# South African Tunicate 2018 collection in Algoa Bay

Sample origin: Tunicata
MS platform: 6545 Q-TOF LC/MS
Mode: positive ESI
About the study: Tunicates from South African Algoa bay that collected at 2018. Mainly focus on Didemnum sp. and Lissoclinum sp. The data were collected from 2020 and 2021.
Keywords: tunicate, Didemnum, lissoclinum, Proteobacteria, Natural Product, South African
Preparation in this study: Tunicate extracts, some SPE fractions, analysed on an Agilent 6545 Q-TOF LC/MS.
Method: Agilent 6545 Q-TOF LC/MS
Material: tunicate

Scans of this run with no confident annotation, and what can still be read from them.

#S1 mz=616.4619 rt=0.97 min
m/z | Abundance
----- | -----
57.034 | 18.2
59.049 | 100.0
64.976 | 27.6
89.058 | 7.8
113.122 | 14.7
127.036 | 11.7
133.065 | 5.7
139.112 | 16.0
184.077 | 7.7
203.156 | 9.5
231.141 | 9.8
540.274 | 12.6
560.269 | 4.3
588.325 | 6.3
Tentatively PPG (10), CC(O)COC(C)COC(C)COC(C)COC(C)COC(C)COC(C)COC(C)COC(C)COC(C)CO (C30H62O11, [M+NH4]+). Class: Organooxygen compounds. This scan alone may not settle the call.
Candidates for C30H62O11 [M+NH4]+, with the chance of each: PPG (10), CC(O)COC(C)COC(C)COC(C)COC(C)COC(C)COC(C)COC(C)COC(C)COC(C)CO: 0.56 | not listed: 0.44
Peak formulas, by exact mass: m/z 57.034 C3H5O+ | m/z 59.049 C3H7O+ | m/z 133.065 C9H9O+ | m/z 139.112 C9H15O+

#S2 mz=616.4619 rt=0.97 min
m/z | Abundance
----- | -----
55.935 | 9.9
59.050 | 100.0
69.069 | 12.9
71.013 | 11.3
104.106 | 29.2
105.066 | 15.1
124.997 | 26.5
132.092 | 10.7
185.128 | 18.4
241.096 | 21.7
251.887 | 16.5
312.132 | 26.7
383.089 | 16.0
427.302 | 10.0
The ion is C30H66NO11+. Class: Organooxygen compounds. This scan alone may not settle the call.
Peak formulas, by exact mass: m/z 59.050 C3H7O+ | m/z 69.069 C5H9+ | m/z 71.013 C3H3O2+

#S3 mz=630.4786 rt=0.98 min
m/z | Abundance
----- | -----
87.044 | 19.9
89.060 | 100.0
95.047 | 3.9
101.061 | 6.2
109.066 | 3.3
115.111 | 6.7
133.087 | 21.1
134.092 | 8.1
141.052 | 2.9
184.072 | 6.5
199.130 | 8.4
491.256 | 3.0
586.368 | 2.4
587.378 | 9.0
Ion formula probably C31H68NO11+. This scan alone may not settle the call.
Peak formulas, by exact mass: m/z 87.044 C4H7O2+ | m/z 89.060 C4H9O2+ | m/z 133.087 C6H13O3+

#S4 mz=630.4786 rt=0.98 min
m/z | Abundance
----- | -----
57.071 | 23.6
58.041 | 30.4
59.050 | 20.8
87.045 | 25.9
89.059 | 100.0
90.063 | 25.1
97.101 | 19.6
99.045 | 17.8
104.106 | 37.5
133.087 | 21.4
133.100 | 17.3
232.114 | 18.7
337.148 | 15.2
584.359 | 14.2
Ion formula probably C31H68NO11+. This scan alone may not settle the call.
Candidates for C31H64O11 [M+NH4]+, with the chance of each: CCCCCCCCCCCOCCOCCOCCOCCOCCOCCOCCOCCOCCOCCO: 0.25 | CCCCCCOCCOCCOCCOCCOCCOCCOCCOCCOCCOCCOCCCCC: 0.03 | not listed: 0.72
Peak formulas, by exact mass: m/z 59.050 C3H7O+ | m/z 87.045 C4H7O2+ | m/z 89.059 C4H9O2+ | m/z 97.101 C7H13+ | m/z 133.087 C6H13O3+ | m/z 133.100 C10H13+ | m/z 337.148 C14H25O9+

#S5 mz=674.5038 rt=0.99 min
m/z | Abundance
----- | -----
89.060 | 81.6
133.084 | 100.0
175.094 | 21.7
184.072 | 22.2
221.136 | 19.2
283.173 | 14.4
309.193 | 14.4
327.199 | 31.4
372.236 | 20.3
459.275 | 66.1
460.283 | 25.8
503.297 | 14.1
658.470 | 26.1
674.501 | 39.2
Ion formula probably C33H72NO12+. This scan alone may not settle the call.

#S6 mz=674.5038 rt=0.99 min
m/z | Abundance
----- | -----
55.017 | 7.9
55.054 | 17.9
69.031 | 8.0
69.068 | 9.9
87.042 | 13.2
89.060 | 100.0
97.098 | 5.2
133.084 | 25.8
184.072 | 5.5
Tentatively PPG (11), CC(O)COC(C)COC(C)COC(C)COC(C)COC(C)COC(C)COC(C)COC(C)COC(C)COC(C)CO (C33H68O12, [M+NH4]+). Class: Organooxygen compounds. This scan alone may not settle the call.
Candidates for C33H68O12 [M+NH4]+, with the chance of each: PPG (11), CC(O)COC(C)COC(C)COC(C)COC(C)COC(C)COC(C)COC(C)COC(C)COC(C)COC(C)CO: 0.63 | not listed: 0.37
Peak formulas, by exact mass: m/z 55.017 C3H3O+ | m/z 55.054 C4H7+ | m/z 89.060 C4H9O2+

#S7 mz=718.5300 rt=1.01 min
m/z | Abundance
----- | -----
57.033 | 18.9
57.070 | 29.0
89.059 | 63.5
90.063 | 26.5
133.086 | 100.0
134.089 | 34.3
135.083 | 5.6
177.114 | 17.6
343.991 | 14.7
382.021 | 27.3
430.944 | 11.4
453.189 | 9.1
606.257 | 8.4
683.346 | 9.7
Ion C35H76NO13+, likely [M+NH4]+ of C35H72O13; structure open.
Candidates for C35H72O13 [M+NH4]+, with the chance of each: CCCCCCCCCCCOCCOCCOCCOCCOCCOCCOCCOCCOCCOCCOCCOCCO: 0.17 | not listed: 0.83
Peak formulas, by exact mass: m/z 57.033 C3H5O+ | m/z 57.070 C4H9+ | m/z 89.059 C4H9O2+ | m/z 133.086 C6H13O3+ | m/z 177.114 C11H15NO+•

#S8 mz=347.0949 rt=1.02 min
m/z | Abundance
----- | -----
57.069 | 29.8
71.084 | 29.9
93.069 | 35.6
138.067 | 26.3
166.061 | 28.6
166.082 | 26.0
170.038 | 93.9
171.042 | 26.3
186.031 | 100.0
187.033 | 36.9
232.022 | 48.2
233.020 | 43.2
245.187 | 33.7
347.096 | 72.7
Ion formula probably C12H20NaO10+. Another ion of the same compound would help confirm this.

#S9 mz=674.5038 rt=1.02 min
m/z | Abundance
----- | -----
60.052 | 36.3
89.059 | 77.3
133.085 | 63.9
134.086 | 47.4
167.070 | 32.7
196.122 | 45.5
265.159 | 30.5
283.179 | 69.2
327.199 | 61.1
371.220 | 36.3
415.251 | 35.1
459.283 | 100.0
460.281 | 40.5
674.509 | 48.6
Ion formula probably C33H72NO12+. This scan alone may not settle the call.

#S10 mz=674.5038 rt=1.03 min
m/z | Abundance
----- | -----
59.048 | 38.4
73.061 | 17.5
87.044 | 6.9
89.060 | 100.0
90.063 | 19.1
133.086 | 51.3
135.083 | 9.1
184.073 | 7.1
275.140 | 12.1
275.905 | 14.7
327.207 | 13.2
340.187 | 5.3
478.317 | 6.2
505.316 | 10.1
Tentatively PPG (11), CC(O)COC(C)COC(C)COC(C)COC(C)COC(C)COC(C)COC(C)COC(C)COC(C)COC(C)CO (C33H68O12, [M+NH4]+). Class: Organooxygen compounds. This scan alone may not settle the call.
Candidates for C33H68O12 [M+NH4]+, with the chance of each: PPG (11), CC(O)COC(C)COC(C)COC(C)COC(C)COC(C)COC(C)COC(C)COC(C)COC(C)COC(C)CO: 0.63 | not listed: 0.37
Peak formulas, by exact mass: m/z 59.048 C3H7O+ | m/z 87.044 C4H7O2+ | m/z 89.060 C4H9O2+ | m/z 133.086 C6H13O3+

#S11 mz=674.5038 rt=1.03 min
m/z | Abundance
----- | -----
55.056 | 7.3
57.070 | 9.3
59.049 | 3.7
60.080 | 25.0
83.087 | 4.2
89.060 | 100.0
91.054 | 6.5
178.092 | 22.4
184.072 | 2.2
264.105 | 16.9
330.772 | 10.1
Ion formula probably C33H72NO12+.
Peak formulas, by exact mass: m/z 57.070 C4H9+ | m/z 89.060 C4H9O2+ | m/z 91.054 C7H7+

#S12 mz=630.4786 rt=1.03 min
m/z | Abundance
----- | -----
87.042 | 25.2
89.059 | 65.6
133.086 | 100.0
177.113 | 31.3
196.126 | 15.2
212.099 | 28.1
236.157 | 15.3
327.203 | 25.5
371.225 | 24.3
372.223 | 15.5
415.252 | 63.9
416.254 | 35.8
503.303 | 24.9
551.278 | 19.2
Ion formula probably C31H68NO11+.
Peak formulas, by exact mass: m/z 89.059 C4H9O2+ | m/z 133.086 C6H13O3+ | m/z 236.157 C18H20+• | m/z 372.223 C15H34NO9+ | m/z 415.252 C18H39O10+

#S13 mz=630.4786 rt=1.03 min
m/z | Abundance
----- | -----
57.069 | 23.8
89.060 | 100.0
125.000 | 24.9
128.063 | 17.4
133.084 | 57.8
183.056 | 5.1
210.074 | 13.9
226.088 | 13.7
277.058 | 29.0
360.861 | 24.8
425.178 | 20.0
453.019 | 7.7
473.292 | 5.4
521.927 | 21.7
Ion C31H68NO11+, likely [M+NH4]+ of C31H64O11; structure open.

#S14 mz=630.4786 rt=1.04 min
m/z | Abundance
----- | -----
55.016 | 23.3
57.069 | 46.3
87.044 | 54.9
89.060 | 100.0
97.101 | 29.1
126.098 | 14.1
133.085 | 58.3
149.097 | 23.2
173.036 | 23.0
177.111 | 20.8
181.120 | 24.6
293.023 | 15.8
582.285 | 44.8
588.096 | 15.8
Ion C31H68NO11+, likely [M+NH4]+ of C31H64O11; structure open.
Candidates for C31H64O11 [M+NH4]+, with the chance of each: CCCCCCCCCCCOCCOCCOCCOCCOCCOCCOCCOCCOCCOCCO: 0.11 | not listed: 0.89
Peak formulas, by exact mass: m/z 57.069 C4H9+ | m/z 87.044 C4H7O2+ | m/z 89.060 C4H9O2+ | m/z 97.101 C7H13+ | m/z 133.085 C6H13O3+ | m/z 149.097 C10H13O+

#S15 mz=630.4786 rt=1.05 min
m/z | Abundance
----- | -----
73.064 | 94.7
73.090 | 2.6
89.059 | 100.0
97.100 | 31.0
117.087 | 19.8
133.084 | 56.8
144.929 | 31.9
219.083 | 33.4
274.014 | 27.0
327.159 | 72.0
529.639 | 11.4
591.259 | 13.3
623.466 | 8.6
Ion C31H68NO11+, likely [M+NH4]+ of C31H64O11; structure open.

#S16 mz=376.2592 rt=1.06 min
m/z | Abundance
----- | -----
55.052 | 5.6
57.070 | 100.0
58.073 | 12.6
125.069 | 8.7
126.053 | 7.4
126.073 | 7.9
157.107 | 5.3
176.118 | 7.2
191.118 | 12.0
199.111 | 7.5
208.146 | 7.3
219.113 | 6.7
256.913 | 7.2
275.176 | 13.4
Ion formula probably C21H34N3O3+.
Candidates for C21H33N3O3 [M+H]+, with the chance of each: CC(C)(C)C(=O)Nc1cc(NC(=O)C(C)(C)C)cc(NC(=O)C(C)(C)C)c1: 0.15 | not listed: 0.85
Peak formulas, by exact mass: m/z 57.070 C4H9+ | m/z 176.118 C10H14N3+ | m/z 191.118 C11H15N2O+ | m/z 199.111 C14H15O+ | m/z 219.113 C12H15N2O2+ | m/z 275.176 C16H23N2O2+

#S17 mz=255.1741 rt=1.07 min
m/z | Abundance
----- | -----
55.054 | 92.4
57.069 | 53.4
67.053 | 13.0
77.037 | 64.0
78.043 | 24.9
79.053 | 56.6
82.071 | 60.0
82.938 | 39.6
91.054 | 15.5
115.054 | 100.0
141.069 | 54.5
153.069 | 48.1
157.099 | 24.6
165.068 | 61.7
Ion formula probably C18H23O+.

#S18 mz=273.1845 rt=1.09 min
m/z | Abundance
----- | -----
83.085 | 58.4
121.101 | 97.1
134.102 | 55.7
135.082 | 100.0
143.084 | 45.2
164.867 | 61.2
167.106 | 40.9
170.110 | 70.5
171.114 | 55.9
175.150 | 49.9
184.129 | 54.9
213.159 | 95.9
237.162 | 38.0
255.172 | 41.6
Ion formula probably C18H25O2+. This scan alone may not settle the call. Much of the strong signal is not assigned to this ion.

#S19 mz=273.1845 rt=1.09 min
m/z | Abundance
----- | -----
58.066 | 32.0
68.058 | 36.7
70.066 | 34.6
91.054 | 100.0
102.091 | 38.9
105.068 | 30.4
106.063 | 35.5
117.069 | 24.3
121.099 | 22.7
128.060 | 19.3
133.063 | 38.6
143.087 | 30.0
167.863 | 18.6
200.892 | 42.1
By mass alone: 117.069 C9H9+, 91.054 C7H7+.

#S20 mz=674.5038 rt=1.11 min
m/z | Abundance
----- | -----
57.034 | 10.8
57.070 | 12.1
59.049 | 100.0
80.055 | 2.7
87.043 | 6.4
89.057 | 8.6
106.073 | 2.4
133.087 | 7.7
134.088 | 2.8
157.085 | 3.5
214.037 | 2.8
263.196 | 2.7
Tentatively PPG (11), CC(O)COC(C)COC(C)COC(C)COC(C)COC(C)COC(C)COC(C)COC(C)COC(C)COC(C)CO (C33H68O12, [M+NH4]+). Class: Organooxygen compounds. This scan alone may not settle the call.
Candidates for C33H68O12 [M+NH4]+, with the chance of each: PPG (11), CC(O)COC(C)COC(C)COC(C)COC(C)COC(C)COC(C)COC(C)COC(C)COC(C)COC(C)CO: 0.66 | not listed: 0.34
Peak formulas, by exact mass: m/z 57.034 C3H5O+ | m/z 57.070 C4H9+ | m/z 59.049 C3H7O+

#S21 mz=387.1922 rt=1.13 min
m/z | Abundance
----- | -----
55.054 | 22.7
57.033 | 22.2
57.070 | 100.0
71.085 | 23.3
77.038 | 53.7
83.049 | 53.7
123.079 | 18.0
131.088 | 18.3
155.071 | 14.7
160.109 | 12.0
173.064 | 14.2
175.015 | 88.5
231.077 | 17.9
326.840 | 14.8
Ion formula probably C21H27N2O5+. This scan alone may not settle the call.
Peak formulas, by exact mass: m/z 55.054 C4H7+ | m/z 57.033 C3H5O+ | m/z 57.070 C4H9+ | m/z 71.085 C5H11+ | m/z 77.038 C6H5+ | m/z 83.049 C5H7O+ | m/z 155.071 C8H11O3+ | m/z 231.077 C12H11N2O3+

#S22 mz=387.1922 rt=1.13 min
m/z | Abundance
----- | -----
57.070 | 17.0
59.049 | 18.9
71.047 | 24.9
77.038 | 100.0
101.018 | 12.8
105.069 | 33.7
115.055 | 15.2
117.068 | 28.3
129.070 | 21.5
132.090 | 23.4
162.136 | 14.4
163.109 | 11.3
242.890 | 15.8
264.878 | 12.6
Ion formula probably C21H27N2O5+. This scan alone may not settle the call.
Peak formulas, by exact mass: m/z 57.070 C4H9+ | m/z 59.049 C3H7O+ | m/z 77.038 C6H5+ | m/z 105.069 C8H9+ | m/z 115.055 C9H7+ | m/z 129.070 C10H9+

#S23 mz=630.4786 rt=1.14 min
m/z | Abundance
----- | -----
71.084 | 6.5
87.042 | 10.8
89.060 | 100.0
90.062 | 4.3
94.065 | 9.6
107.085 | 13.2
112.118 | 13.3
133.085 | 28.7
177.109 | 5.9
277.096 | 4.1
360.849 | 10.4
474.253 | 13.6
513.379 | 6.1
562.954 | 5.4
Ion C31H68NO11+, likely [M+NH4]+ of C31H64O11; structure open.
Peak formulas, by exact mass: m/z 89.060 C4H9O2+ | m/z 107.085 C8H11+ | m/z 133.085 C6H13O3+ | m/z 513.379 C29H53O7+

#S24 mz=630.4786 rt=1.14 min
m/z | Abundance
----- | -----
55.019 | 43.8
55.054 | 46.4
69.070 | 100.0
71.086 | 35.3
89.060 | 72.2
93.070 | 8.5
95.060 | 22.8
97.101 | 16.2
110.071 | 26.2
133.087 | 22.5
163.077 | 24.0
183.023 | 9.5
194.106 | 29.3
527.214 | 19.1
Ion C31H68NO11+, likely [M+NH4]+ of C31H64O11; structure open.
Candidates for C31H64O11 [M+NH4]+, with the chance of each: CCCCCCCCCCCOCCOCCOCCOCCOCCOCCOCCOCCOCCOCCO: 0.07 | CCCCCC(CCCCC)OCCOCCOCCOCCOCCOCCOCCOCCOCCOCCO: 0.04 | CCCCCCOCCOCCOCCOCCOCCOCCOCCOCCOCCOCCOCCCCC: 0.04 | CCCCCCOCCOCCOCCOCCOCCOCCOCCOCCOCCOCCOCC(C)CC: 0.03 | CCCCCCCCCCCCCOC(O)COCCOCCOCCOCCOCCOCCOCCOCCO: 0.03 | not listed: 0.79
Peak formulas, by exact mass: m/z 55.019 C3H3O+ | m/z 55.054 C4H7+ | m/z 69.070 C5H9+ | m/z 71.086 C5H11+ | m/z 89.060 C4H9O2+ | m/z 93.070 C7H9+ | m/z 97.101 C7H13+ | m/z 133.087 C6H13O3+

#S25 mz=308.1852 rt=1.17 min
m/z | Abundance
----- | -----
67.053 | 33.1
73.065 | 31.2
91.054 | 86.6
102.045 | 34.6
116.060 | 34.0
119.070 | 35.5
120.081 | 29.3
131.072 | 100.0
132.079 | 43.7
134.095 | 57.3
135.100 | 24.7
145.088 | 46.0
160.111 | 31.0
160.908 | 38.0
Ion formula probably C17H26NO4+.
Peak formulas, by exact mass: m/z 67.053 C5H7+ | m/z 73.065 C4H9O+ | m/z 91.054 C7H7+ | m/z 119.070 C5H11O3+ | m/z 120.081 C8H10N+ | m/z 131.072 C9H9N+• | m/z 145.088 C10H11N+•

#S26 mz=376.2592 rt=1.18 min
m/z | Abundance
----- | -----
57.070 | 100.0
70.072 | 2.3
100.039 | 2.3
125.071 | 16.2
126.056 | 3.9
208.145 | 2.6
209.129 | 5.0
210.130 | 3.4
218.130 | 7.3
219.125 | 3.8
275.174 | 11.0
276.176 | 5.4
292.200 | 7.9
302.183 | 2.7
[M+H]+ of C21H33N3O3, probably CC(C)(C)C(=O)Nc1cc(NC(=O)C(C)(C)C)cc(NC(=O)C(C)(C)C)c1. Class: Benzene and substituted derivatives.
Candidates for C21H33N3O3 [M+H]+, with the chance of each: CC(C)(C)C(=O)Nc1cc(NC(=O)C(C)(C)C)cc(NC(=O)C(C)(C)C)c1: 0.71 | not listed: 0.29
Peak formulas, by exact mass: m/z 57.070 C4H9+ | m/z 125.071 C6H9N2O+ | m/z 209.129 C11H17N2O2+ | m/z 275.174 C16H23N2O2+

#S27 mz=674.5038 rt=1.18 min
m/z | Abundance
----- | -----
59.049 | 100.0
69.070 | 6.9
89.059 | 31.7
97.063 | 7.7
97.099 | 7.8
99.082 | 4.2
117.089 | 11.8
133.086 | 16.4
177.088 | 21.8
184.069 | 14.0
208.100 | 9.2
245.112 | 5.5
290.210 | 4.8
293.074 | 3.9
[M+NH4]+ of C33H68O12, probably PPG (11), CC(O)COC(C)COC(C)COC(C)COC(C)COC(C)COC(C)COC(C)COC(C)COC(C)COC(C)CO.
Candidates for C33H68O12 [M+NH4]+, with the chance of each: PPG (11), CC(O)COC(C)COC(C)COC(C)COC(C)COC(C)COC(C)COC(C)COC(C)COC(C)COC(C)CO: 0.83 | not listed: 0.17
Peak formulas, by exact mass: m/z 59.049 C3H7O+ | m/z 69.070 C5H9+ | m/z 89.059 C4H9O2+ | m/z 133.086 C6H13O3+ | m/z 290.210 C18H28NO2+

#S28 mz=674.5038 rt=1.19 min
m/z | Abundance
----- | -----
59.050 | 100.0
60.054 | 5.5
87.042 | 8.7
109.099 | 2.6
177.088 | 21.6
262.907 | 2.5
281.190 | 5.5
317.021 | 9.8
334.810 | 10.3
Ion formula probably C33H72NO12+. This scan alone may not settle the call.
Candidates for C33H68O12 [M+NH4]+, with the chance of each: CCCCCCCCCCCOCCOCCOCCOCCOCCOCCOCCOCCOCCOCCOCCO: 0.24 | not listed: 0.76
Peak formulas, by exact mass: m/z 59.050 C3H7O+ | m/z 281.190 C20H25O+

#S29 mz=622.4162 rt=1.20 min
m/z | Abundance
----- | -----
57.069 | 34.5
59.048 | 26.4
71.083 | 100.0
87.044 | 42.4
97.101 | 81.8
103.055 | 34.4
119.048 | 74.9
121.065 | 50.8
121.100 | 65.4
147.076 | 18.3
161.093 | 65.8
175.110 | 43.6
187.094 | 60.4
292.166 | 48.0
By mass alone: 147.076 C5H11N2O3+, 121.100 C9H13+, 121.065 C8H9O+, 103.055 C8H7+, 97.101 C7H13+, 87.044 C4H7O2+, 59.048 C3H7O+.
